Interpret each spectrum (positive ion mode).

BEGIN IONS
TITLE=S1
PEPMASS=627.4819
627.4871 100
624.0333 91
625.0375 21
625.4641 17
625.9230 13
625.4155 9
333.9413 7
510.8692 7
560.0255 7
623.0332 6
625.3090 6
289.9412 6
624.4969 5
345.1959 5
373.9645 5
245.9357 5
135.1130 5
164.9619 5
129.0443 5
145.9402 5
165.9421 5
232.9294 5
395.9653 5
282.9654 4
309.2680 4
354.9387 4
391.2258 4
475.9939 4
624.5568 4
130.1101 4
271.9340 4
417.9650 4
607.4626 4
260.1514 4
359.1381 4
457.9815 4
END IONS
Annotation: By mass alone: 135.1130 C5H15N2O2+, 129.0443 C8H5N2+. Elutes at 539 s.

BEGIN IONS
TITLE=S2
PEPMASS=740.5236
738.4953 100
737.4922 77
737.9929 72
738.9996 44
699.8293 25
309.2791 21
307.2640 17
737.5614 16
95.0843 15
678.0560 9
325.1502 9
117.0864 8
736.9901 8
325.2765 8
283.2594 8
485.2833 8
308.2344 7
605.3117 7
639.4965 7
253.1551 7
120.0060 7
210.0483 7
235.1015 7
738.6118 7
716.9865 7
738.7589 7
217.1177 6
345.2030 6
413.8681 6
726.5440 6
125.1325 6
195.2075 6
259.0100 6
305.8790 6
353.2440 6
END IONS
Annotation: Ion formula probably C41H75NO8P+. Some main peaks are unassigned, so the spectrum may be mixed. Elutes at 557 s.

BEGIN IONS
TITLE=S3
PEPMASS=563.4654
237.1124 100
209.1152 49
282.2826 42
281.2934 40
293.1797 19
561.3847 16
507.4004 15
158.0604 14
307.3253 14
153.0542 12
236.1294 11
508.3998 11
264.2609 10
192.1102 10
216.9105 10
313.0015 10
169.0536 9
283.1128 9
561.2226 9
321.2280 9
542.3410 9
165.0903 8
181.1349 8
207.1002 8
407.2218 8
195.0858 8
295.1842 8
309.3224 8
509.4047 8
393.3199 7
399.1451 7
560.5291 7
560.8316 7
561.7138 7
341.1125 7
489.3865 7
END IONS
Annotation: Precursor loses C4H8 to 507.4004. By mass alone: 153.0542 C8H9O3+. Elutes at 589 s.

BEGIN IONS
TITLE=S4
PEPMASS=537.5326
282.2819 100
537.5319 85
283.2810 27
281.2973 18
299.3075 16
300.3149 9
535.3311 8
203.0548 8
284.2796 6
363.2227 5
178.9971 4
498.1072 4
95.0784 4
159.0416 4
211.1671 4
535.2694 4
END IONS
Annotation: Ion formula probably C34H69N2O2+. A better scan would help confirm this. Elutes at 623 s.

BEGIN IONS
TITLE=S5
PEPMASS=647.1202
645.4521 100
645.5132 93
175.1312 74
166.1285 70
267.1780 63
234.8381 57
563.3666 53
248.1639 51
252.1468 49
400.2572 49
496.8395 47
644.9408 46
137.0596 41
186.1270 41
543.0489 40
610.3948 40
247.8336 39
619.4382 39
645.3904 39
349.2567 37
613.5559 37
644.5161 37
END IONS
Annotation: Ion formula probably C27H28NaO17+. A better scan would help confirm this. Elutes at 564 s.

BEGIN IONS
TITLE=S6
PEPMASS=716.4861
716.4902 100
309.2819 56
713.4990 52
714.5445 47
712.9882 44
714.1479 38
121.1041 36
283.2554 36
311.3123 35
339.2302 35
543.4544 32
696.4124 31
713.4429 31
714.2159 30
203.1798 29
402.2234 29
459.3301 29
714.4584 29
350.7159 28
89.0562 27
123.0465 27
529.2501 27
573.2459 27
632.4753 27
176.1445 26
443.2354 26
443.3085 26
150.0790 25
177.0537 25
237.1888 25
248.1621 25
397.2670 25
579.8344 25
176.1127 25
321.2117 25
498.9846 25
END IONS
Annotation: Ion formula probably C38H71NO9P+. A better scan would help confirm this. Elutes at 558 s.

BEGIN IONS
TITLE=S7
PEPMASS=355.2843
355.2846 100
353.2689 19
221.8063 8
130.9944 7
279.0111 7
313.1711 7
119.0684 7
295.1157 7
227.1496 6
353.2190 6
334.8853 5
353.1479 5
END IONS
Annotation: Ion formula probably C21H39O4+. Elutes at 566 s.
